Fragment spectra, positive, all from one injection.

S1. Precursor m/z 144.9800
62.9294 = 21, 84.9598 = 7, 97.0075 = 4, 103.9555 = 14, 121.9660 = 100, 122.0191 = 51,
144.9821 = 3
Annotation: Reads as inorganic or metal-containing ion. tR 339 s.

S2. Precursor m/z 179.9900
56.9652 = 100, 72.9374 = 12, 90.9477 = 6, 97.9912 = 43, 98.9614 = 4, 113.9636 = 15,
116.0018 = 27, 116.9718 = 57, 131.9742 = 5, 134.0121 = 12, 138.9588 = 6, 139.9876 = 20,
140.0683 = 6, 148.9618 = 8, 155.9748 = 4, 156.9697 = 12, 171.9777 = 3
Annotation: Reads as inorganic or metal-containing ion. tR 339 s.

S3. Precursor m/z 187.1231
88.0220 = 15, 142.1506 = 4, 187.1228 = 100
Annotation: Tentative composition C12H15N2+. A better scan would help confirm this. tR 339 s.

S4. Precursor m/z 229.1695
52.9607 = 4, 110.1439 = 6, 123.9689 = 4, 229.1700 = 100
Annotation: Tentative composition C15H21N2+. A better scan would help confirm this. tR 340 s.

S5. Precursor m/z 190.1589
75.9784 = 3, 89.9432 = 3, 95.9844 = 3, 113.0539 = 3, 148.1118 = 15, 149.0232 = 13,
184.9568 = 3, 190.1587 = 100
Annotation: Composition C13H20N+; not identified further. A better scan would help confirm this. tR 341 s.

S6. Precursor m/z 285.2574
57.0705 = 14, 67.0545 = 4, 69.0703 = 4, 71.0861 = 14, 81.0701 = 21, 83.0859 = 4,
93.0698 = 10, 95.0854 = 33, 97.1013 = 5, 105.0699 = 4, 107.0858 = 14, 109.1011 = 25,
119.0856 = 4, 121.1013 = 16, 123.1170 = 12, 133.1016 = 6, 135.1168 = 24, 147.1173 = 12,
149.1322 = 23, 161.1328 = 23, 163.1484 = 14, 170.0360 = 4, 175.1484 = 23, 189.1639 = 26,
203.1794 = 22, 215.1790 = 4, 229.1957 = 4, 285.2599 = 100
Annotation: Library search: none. Formula candidates: C21H33+ (score 0.87, explains 91%). Under C21H33+: peaks explained: 229.1957 C17H25+, 215.1790 C16H23+, 203.1794 C15H23+, 189.1639 C14H21+, 175.1484 C13H19+, 163.1484 C12H19+, 161.1328 C12H17+, 149.1322 C11H17+, 147.1173 C11H15+, 135.1168 C10H15+, 133.1016 C10H13+, 123.1170 C9H15+, 121.1013 C9H13+, 119.0856 C9H11+, 109.1011 C8H13+, 107.0858 C8H11+, 105.0699 C8H9+, 97.1013 C7H13+, 95.0854 C7H11+, 93.0698 C7H9+, 83.0859 C6H11+, 81.0701 C6H9+, 71.0861 C5H11+, 69.0703 C5H9+, 67.0545 C5H7+, 57.0705 C4H9+. Precursor loses C4H8 to 229.1957. tR 342 s.

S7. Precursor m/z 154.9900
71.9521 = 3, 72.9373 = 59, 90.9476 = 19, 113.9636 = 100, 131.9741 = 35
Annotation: Reads as inorganic or metal-containing ion. tR 343 s.

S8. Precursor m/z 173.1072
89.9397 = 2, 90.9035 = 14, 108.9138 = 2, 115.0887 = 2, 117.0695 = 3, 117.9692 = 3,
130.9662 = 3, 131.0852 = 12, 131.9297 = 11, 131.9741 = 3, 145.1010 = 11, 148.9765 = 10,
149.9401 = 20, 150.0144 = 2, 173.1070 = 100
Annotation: Reads as inorganic or metal-containing ion. A better scan would help confirm this. tR 343 s.

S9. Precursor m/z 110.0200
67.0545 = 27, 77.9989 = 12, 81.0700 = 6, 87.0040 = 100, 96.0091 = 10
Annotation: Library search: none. No formula scored well. tR 344 s.

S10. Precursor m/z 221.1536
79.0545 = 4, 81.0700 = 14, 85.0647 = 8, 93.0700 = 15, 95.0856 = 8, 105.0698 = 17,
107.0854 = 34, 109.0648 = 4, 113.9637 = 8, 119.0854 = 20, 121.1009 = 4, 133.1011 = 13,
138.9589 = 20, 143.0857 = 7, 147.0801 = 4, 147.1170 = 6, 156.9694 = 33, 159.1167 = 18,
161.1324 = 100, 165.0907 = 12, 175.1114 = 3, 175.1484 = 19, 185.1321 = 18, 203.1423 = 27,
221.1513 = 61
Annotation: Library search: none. No formula scored well. Precursor loses H2O to 203.1423, 2 H2O to 185.1321, CH2O2 to 175.1484, C2H4O2 to 161.1324. Low-mass fragments fit 161.1324 C12H17+, 159.1167 C12H15+, 147.1170 C11H15+, 133.1011 C10H13+, 119.0854 C9H11+, 107.0854 C8H11+, 105.0698 C8H9+, 95.0856 C7H11+, 93.0700 C7H9+, 85.0647 C5H9O+, 81.0700 C6H9+. tR 344 s.

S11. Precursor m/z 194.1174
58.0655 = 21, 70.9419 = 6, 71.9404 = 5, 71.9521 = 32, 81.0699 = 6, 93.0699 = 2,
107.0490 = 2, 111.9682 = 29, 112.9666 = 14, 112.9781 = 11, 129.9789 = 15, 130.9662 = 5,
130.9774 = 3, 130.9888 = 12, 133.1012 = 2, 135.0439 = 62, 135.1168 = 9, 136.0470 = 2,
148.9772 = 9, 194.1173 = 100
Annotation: Likely formula C11H16NO2 ([M]+, ion C11H16NO2+). tR 348 s.

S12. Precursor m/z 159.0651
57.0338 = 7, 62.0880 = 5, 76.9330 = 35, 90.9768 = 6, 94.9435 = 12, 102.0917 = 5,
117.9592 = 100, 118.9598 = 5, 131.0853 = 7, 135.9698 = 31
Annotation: Reads as inorganic or metal-containing ion. tR 352 s.

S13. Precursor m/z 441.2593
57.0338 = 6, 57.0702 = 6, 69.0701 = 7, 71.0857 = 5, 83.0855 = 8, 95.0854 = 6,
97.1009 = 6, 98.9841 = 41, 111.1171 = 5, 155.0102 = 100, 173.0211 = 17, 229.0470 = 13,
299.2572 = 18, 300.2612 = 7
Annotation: A weak lead: LPG O-14:1, C20H41O8P, [M+H]+. tR 352 s.
Peak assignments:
  57.0338 C3H5O+
  57.0702 C4H9+
  69.0701 C5H9+
  71.0857 C5H11+
  83.0855 C6H11+
  95.0854 C7H11+
  97.1009 C7H13+
  98.9841 H4O4P+
  111.1171 C8H15+
  155.0102 C3H8O5P+
  173.0211 C3H10O6P+
  229.0470 C6H14O7P+
  299.2572 C18H35O3+ loss of C2H7O5P

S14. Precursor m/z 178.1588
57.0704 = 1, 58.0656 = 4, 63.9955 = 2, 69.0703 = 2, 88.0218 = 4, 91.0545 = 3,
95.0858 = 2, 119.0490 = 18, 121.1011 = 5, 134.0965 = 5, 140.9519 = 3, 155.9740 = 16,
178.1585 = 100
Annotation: Tentative composition C12H20N+. tR 354 s.

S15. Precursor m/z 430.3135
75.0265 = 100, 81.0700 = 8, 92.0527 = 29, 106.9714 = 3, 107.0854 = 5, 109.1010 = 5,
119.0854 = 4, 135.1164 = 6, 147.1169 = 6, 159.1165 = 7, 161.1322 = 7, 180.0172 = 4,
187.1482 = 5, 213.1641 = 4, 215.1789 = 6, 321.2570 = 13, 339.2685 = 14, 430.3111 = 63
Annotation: Likely formula C27H47NO3S ([M+H-2H2O]+, ion C27H44NOS+). tR 357 s.
Possible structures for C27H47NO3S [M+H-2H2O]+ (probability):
  CSCCNC(=O)CCC(C)C1CCC2C3C(O)CC4CC(O)CCC4(C)C3CCC12C, p=0.24
  CSCCNC(=O)CCC(C)C1CCC2C3CC(O)C4CC(O)CCC4(C)C3CCC12C (in silico), p=0.11
  CSCCNC(=O)CCC(C)C1CCC2C3CCC4CC(O)CCC4(C)C3CC(O)C12C, p=0.04
  something else, p=0.61
Peak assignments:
  75.0265 C3H7S+
  81.0700 C6H9+
  92.0527 C3H10NS+
  107.0854 C8H11+
  109.1010 C8H13+
  119.0854 C9H11+
  135.1164 C10H15+
  147.1169 C11H15+
  159.1165 C12H15+
  161.1322 C12H17+
  187.1482 C14H19+
  213.1641 C16H21+
  215.1789 C16H23+
  321.2570 C24H33+ loss of C3H11NOS
  339.2685 C24H35O+ loss of C3H9NS
  430.3111 C27H44NOS+ precursor

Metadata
Organism or sample type: Rattus
Instrument: Q Exactive
Preparation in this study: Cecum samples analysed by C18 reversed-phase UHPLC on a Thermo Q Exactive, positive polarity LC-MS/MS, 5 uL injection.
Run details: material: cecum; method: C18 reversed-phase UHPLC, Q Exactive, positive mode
Study: SEED - Rat Cecum
